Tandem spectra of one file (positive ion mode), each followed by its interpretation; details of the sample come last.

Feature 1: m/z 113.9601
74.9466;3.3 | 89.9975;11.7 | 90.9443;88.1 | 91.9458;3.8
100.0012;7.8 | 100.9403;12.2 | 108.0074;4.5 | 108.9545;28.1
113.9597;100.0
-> Reads as inorganic or metal-containing ion. Retention 889 s.

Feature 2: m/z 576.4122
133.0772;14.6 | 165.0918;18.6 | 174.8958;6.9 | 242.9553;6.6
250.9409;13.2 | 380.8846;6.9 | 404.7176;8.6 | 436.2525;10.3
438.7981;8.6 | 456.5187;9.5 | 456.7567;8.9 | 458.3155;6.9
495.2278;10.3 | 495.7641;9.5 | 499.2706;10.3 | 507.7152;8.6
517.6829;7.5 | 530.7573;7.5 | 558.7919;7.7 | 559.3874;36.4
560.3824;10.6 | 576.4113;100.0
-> Composition C30H58NO9+; not identified further. This scan alone may not settle the call. Retention 887 s.

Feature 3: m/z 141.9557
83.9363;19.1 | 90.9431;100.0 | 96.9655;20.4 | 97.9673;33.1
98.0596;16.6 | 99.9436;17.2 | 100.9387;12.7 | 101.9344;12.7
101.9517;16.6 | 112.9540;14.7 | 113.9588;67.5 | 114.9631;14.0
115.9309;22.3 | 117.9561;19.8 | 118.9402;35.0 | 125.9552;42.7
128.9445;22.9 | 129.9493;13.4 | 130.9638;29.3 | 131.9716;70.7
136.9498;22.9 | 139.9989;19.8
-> Reads as inorganic or metal-containing ion. This scan alone may not settle the call. Retention 886 s.

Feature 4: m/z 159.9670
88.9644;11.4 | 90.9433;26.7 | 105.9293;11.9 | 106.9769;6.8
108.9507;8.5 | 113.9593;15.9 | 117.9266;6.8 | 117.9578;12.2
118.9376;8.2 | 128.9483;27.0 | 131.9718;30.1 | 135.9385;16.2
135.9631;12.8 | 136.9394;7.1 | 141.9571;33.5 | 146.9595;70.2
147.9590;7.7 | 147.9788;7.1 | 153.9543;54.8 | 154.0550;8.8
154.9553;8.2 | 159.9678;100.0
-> Reads as inorganic or metal-containing ion. Retention 891 s.

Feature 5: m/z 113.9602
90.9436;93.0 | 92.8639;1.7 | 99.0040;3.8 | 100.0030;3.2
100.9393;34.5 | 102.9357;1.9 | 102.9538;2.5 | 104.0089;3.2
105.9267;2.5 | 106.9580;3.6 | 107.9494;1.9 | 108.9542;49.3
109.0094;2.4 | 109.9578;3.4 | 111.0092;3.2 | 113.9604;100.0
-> Reads as inorganic or metal-containing ion. Retention 890 s.

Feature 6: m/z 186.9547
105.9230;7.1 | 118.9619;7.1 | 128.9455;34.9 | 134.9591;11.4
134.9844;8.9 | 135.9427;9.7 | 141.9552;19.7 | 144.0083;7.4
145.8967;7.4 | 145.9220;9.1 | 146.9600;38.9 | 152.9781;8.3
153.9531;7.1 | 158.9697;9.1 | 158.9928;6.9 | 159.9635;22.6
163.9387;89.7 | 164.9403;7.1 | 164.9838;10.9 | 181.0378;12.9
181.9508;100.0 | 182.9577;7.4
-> Reads as inorganic or metal-containing ion. This scan alone may not settle the call. Retention 889 s.

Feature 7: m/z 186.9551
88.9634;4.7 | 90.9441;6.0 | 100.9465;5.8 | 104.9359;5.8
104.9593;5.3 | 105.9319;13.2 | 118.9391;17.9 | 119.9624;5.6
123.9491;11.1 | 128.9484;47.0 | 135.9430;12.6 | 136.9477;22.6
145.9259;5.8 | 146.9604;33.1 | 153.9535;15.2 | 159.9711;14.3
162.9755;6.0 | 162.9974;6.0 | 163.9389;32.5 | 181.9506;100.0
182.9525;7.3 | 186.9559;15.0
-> Reads as inorganic or metal-containing ion. Retention 890 s.

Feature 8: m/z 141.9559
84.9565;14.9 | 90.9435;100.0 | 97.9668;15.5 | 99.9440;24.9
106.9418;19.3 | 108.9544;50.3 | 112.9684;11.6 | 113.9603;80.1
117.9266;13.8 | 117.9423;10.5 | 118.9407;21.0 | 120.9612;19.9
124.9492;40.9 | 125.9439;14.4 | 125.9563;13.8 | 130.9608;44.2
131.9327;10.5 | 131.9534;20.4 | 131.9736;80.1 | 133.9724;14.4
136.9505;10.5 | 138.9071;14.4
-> Reads as inorganic or metal-containing ion. Retention 887 s.

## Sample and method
Sample origin: Citrus sinensis
Mass spectrometer: maXis 4G
Study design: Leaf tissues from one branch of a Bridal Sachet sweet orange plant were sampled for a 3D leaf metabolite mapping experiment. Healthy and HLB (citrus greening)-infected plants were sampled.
Extract: ethanol (100%)
Material: leaf
Project: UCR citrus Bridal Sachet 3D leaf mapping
